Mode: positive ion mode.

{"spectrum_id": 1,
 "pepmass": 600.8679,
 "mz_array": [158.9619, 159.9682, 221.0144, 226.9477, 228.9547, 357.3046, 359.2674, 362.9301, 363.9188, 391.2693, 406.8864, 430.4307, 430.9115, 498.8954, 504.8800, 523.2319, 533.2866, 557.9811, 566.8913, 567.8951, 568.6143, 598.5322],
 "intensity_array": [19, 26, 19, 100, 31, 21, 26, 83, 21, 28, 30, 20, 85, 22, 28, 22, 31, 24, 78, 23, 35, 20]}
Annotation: Reads as inorganic or metal-containing ion. tR 9.9 min.

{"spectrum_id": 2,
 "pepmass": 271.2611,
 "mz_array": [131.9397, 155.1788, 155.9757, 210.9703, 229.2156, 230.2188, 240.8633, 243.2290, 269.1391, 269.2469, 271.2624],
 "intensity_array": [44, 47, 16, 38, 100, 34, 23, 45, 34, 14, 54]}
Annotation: Ion formula probably C17H35O2+. tR 1.4 min.

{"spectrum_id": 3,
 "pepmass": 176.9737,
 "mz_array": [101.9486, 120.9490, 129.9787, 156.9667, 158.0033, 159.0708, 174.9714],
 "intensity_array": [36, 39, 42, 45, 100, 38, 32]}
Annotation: Reads as inorganic or metal-containing ion. tR 1.5 min.

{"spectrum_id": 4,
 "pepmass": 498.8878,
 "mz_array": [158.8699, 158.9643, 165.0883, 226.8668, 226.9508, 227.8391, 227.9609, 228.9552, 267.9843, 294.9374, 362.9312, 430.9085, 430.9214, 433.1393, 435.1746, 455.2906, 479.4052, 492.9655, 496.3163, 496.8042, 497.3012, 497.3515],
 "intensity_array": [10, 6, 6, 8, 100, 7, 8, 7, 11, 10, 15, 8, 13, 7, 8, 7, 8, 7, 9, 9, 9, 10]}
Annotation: Reads as inorganic or metal-containing ion. tR 9.2 min.

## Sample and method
Sample origin: Homo sapiens
Acquired on: maXis
Preparation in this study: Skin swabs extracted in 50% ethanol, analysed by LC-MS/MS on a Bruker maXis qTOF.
Material: facial skin swab
Time: day 4
Project: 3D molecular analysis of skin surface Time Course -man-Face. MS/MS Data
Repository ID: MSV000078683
